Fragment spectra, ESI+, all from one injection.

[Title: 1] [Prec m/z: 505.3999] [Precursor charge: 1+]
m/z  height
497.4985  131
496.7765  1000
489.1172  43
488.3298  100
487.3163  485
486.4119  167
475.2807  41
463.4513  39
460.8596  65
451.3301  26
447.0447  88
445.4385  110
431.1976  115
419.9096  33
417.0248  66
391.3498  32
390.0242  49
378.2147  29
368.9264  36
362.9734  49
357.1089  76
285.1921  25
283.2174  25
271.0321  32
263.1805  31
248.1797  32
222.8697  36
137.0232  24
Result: Tentative composition C30H53N2O4+. A better scan would help confirm this. Much of the strong signal is not assigned to this ion. tR 15.2 min.

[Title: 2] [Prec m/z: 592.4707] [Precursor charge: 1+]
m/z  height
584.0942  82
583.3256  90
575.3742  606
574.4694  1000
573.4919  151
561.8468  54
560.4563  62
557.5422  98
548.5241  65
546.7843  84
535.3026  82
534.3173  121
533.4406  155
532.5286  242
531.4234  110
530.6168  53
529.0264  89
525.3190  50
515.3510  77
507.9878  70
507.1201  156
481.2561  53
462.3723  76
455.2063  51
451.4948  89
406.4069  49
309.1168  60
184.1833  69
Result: Ion formula C32H67NO6P+; adduct and structure open. A better scan would help confirm this. Much of the strong signal is not assigned to this ion. tR 14.7 min.

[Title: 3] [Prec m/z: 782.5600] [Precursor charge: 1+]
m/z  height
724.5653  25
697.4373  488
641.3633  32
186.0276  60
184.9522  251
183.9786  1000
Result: Tentatively the lipid PC 36:5 (C44H78NO8P, [M+H]+). What was isolated is the M+2 isotope of that ion. (p = 0.62). tR 16.1 min.

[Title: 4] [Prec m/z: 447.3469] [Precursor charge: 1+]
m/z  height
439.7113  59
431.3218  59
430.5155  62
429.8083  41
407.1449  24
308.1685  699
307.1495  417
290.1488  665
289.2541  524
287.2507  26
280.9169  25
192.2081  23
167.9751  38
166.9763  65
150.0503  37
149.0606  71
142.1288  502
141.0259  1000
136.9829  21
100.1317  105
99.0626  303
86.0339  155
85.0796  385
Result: Tentative composition C28H47O4+. Much of the strong signal is not assigned to this ion. tR 14.9 min.

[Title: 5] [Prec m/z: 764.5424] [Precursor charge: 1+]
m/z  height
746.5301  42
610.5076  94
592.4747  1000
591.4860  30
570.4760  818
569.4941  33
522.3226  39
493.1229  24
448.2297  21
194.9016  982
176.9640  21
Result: Tentative composition C40H79NO10P+. A better scan would help confirm this. tR 15.8 min.

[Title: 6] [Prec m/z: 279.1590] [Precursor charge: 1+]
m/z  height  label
149.0235  1000  C8H5O3+
Result: C16H23O4+; most likely C16H22O4 as [M+H]+. No structure assigned. Class: Benzene and substituted derivatives. (p = 0.90). tR 14.8 min.
Possible structures for C16H22O4 [M+H]+ (probability): Dibutyl phthalate, CCCCOC(=O)c1ccccc1C(=O)OCCCC 0.30 | Diisobutyl phthalate, CC(C)COC(=O)c1ccccc1C(=O)OCC(C)C 0.05 | Octyl hydrogen phthalate, CCCCCCCCOC(=O)c1ccccc1C(=O)O 0.04 | none of these 0.61

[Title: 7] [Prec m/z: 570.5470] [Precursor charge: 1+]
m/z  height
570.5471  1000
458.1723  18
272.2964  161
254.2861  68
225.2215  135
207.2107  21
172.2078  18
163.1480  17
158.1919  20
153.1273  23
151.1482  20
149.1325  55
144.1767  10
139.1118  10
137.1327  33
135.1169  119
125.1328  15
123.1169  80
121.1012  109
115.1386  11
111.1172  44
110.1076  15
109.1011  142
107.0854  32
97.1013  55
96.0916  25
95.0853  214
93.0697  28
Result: Small ions: 163.1480 C12H19+, 153.1273 C10H17O+, 151.1482 C11H19+, 149.1325 C11H17+, 137.1327 C10H17+, 135.1169 C10H15+, 125.1328 C9H17+, 123.1169 C9H15+, 121.1012 C9H13+, 111.1172 C8H15+, 109.1011 C8H13+, 107.0854 C8H11+, 97.1013 C7H13+, 95.0853 C7H11+, 93.0697 C7H9+. tR 15.7 min.

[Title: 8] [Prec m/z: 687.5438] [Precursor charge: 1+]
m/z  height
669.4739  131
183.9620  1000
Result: Ion formula C38H76N2O6P+; adduct and structure open. A better scan would help confirm this. Much of the strong signal is not assigned to this ion. tR 15.3 min.

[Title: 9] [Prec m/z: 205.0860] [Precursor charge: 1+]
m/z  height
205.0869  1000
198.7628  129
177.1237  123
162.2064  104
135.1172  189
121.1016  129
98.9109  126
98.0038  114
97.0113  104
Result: Tentative composition C12H13O3+. A better scan would help confirm this. tR 15.1 min.

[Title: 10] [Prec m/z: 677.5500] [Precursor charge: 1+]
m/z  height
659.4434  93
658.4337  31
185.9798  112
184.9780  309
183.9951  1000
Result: Reads as inorganic or metal-containing ion. A better scan would help confirm this. (p = 0.78). tR 15.9 min.

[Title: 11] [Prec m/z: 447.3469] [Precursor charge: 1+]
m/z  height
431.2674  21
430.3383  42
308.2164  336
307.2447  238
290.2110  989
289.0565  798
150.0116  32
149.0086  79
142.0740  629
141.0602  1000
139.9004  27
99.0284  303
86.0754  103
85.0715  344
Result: Tentative composition C28H47O4+. A better scan would help confirm this. Much of the strong signal is not assigned to this ion. tR 15.3 min.

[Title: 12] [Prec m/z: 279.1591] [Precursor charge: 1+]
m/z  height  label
149.0235  1000  C8H5O3+
Result: [M+H]+ of C16H22O4; a weak lead is Dibutyl phthalate, CCCCOC(=O)c1ccccc1C(=O)OCCCC or something close to it. Class: Benzene and substituted derivatives. (p = 0.52). tR 15.4 min.
Possible structures for C16H22O4 [M+H]+ (probability): Dibutyl phthalate, CCCCOC(=O)c1ccccc1C(=O)OCCCC 0.52 | Diisobutyl phthalate, CC(C)COC(=O)c1ccccc1C(=O)OCC(C)C 0.07 | MEHP, CCCCC(CC)COC(=O)c1ccccc1C(=O)O 0.05 | none of these 0.36

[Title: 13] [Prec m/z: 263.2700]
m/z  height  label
132.1383  1000  C7H18NO+
104.9922  292
Result: Tentative composition C14H35N2O2+. A better scan would help confirm this. (p = 0.69). tR 14.6 min.

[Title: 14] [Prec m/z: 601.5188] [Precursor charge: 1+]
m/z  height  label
601.5185  1000  precursor
319.1942  39
265.2525  123  C18H33O+
263.2373  111  C18H31O+
247.2424  42  C18H31+
245.2282  31
175.1478  47  C13H19+
165.1641  39  C12H21+
163.1480  114  C12H19+
161.1326  38  C12H17+
154.1201  51
151.1476  42  C11H19+
149.1328  94  C11H17+
147.1167  31  C11H15+
137.1323  66  C10H17+
135.1171  166  C10H15+
133.1009  50  C10H13+
133.0864  36
123.1167  146  C9H15+
121.1012  197  C9H13+
119.0855  43  C9H11+
111.1168  71  C8H15+
109.1012  256  C8H13+
107.0854  115  C8H11+
97.1009  127  C7H13+
95.0853  425  C7H11+
93.0697  128  C7H9+
91.0539  31  C7H7+
Result: C39H69O4+; most likely C39H70O5 as [M+H-H2O]+. No structure assigned. (p = 0.82). tR 15.4 min.

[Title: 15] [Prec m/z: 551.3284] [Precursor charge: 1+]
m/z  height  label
495.2660  200  C30H40O4P+
439.2032  1000  C26H32O4P+
383.1407  289  C22H24O4P+
327.0779  29
Result: Tentatively bis(2,4-ditert-butylphenyl) phenyl phosphate, CC(C)(C)c1ccc(OP(=O)(Oc2ccccc2)Oc2ccc(C(C)(C)C)cc2C(C)(C)C)c(C(C)(C)C)c1 (C34H47O4P, [M+H]+). Class: Organic phosphoric acids and derivatives. (p = 0.55). tR 15.1 min.
Possible structures for C34H47O4P [M+H]+ (probability): bis(2,4-ditert-butylphenyl) phenyl phosphate, CC(C)(C)c1ccc(OP(=O)(Oc2ccccc2)Oc2ccc(C(C)(C)C)cc2C(C)(C)C)c(C(C)(C)C)c1 0.55 | none of these 0.45

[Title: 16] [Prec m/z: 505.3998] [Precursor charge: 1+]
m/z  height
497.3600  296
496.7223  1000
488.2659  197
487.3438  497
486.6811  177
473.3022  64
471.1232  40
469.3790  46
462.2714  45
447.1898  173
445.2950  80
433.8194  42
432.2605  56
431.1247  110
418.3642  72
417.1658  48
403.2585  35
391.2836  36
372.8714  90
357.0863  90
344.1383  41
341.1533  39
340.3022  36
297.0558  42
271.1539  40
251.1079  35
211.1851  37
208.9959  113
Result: Tentative composition C30H53N2O4+. A better scan would help confirm this. Much of the strong signal is not assigned to this ion. tR 15.8 min.

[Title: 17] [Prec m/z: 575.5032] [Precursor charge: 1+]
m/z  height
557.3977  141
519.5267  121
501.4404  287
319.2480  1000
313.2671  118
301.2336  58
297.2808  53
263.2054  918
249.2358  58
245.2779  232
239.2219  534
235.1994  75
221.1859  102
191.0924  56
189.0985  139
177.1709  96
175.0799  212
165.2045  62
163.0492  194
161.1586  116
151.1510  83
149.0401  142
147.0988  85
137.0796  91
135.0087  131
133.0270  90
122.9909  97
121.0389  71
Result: Ion formula C37H67O4+; adduct and structure open. A better scan would help confirm this. Much of the strong signal is not assigned to this ion. tR 14.9 min.

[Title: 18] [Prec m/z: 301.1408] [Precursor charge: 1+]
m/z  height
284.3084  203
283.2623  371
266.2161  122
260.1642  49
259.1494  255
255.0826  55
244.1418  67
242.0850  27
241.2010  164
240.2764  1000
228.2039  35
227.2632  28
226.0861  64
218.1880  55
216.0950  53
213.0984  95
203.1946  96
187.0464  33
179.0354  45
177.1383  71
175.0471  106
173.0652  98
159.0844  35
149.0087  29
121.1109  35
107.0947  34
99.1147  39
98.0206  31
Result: Ion formula C16H22NaO4+; adduct and structure open. This ion alone may not settle the call. Much of the strong signal is not assigned to this ion. tR 15.5 min.

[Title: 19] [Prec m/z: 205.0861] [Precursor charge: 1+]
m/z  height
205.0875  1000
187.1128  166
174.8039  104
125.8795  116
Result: Tentative composition C12H13O3+. A better scan would help confirm this. tR 14.6 min.

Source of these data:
Organism or sample type: Homo sapiens
Instrument: LTQ Velos ETD
Study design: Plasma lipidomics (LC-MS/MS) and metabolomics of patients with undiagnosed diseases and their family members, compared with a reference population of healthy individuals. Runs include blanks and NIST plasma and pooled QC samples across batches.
Material: blood plasma
Method: LC-MS/MS lipidomics, positive mode
Clinical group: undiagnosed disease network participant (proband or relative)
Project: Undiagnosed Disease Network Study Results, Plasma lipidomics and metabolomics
